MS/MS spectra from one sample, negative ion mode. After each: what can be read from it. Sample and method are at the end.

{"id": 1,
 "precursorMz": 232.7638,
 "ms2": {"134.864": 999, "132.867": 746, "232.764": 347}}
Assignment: Reads as inorganic or metal-containing ion. This scan alone may not settle the call. RT 100 s. CE 30.

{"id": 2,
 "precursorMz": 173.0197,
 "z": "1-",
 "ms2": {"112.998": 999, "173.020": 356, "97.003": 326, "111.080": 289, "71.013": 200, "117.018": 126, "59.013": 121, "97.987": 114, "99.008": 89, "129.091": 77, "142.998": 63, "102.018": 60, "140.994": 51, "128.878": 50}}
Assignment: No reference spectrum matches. Tentative formulas, best first: C5H5N2O5- (81% of fragment height). Top candidate: [M-H]- of C5H6N2O5. Assuming C5H5N2O5-: main product ions: 140.994 C4HN2O4-, 117.018 C4H5O4-, 112.998 C3HN2O3-, 102.018 C3H4NO3-, 97.987 C3NO3-, 97.003 C3HN2O2-, 71.013 C3H3O2-, 59.013 C2H3O2-. Losses from the precursor: C2H4O2 to 112.998, C2H5NO2 to 97.987. RT 95 s. CE 30.

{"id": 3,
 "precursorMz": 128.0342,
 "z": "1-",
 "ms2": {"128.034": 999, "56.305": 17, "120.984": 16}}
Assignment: Ion formula probably C5H6NO3-. This scan alone may not settle the call. RT 98 s. CE 30.

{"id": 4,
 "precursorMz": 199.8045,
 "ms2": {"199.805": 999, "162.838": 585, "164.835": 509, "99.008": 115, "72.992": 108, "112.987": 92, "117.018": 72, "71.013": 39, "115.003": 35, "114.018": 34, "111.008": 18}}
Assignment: Reads as inorganic or metal-containing ion. RT 96 s. CE 30.

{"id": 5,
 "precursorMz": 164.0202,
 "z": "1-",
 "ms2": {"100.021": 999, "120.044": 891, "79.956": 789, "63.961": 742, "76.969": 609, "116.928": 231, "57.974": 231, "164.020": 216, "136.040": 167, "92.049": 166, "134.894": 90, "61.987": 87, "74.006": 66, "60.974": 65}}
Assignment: Reads as inorganic or metal-containing ion. RT 97 s. CE 30.

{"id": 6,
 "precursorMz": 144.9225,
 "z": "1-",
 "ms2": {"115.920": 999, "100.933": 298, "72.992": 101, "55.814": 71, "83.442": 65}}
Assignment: Reads as inorganic or metal-containing ion. This scan alone may not settle the call. RT 97 s. CE 30.

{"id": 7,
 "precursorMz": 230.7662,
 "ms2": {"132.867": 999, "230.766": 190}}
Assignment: Reads as inorganic or metal-containing ion. This scan alone may not settle the call. RT 101 s. CE 30.

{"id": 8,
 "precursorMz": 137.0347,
 "ms2": {"93.045": [999, "C5H5N2- (CO2 lost)"], "137.035": [227, "C6H5N2O2- precursor"], "109.028": 29}}
Assignment: C6H5N2O2-; most likely C6H6N2O2 as [M-H]-. No structure assigned. This scan alone may not settle the call. RT 103 s. CE 30.
Ranked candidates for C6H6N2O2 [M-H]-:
- 6-aminonicotinic acid, Nc1ccc(C(=O)O)cn1 (0.10)
- 2-aminonicotinic acid, Nc1ncccc1C(=O)O (0.04)
- 5-methylidene-4H-pyridazine-6-carboxylic acid, C=C1CC=NN=C1C(=O)O (0.03)
- Urocanic acid, O=C(O)C=Cc1cnc[nH]1 (0.03)
- 4-aminonicotinic acid, Nc1ccncc1C(=O)O (0.03)
- not listed (0.77)

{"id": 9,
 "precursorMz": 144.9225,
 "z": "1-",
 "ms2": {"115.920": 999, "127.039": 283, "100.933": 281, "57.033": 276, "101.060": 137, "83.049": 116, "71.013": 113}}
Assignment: Reads as inorganic or metal-containing ion. This scan alone may not settle the call. The spectrum may be mixed. RT 94 s. CE 30.

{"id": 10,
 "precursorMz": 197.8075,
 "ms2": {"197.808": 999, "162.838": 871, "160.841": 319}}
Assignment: Reads as inorganic or metal-containing ion. RT 104 s. CE 30.

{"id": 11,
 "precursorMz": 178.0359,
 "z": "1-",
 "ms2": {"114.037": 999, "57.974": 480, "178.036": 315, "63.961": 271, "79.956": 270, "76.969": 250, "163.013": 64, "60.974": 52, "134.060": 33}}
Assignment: Reads as inorganic or metal-containing ion. RT 91 s. CE 30.

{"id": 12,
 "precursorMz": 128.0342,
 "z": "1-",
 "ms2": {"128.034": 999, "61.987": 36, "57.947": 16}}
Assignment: Ion formula probably C5H6NO3-. This scan alone may not settle the call. RT 101 s. CE 30.

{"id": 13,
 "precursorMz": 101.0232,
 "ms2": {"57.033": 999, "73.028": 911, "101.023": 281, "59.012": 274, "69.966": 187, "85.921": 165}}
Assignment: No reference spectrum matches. Formula: undetermined. Losses from the precursor: CO to 73.028, CO2 to 57.033. By mass alone: 73.028 C3H5O2-, 59.012 C2H3O2-, 57.033 C3H5O-. The spectrum may be mixed. RT 92 s. CE 30.

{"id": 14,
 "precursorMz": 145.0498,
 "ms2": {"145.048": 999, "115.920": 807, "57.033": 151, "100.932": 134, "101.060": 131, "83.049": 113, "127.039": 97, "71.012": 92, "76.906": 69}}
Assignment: Ion formula probably C6H9O4-. The spectrum may be mixed. RT 94 s. CE 30.

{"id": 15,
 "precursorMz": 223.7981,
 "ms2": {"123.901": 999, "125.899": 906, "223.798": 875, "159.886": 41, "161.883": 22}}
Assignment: Reads as inorganic or metal-containing ion. RT 101 s. CE 30.

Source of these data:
Organism or sample type: Arabidopsis thaliana
Acquired on: Thermo Q Exactive HF hybrid Orbitrap
Preparation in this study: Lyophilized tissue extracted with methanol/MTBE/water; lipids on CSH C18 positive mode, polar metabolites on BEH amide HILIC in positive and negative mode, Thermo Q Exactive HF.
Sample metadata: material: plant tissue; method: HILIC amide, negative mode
Project: Arabidopsis Nit1 knockout metabolomics
Repository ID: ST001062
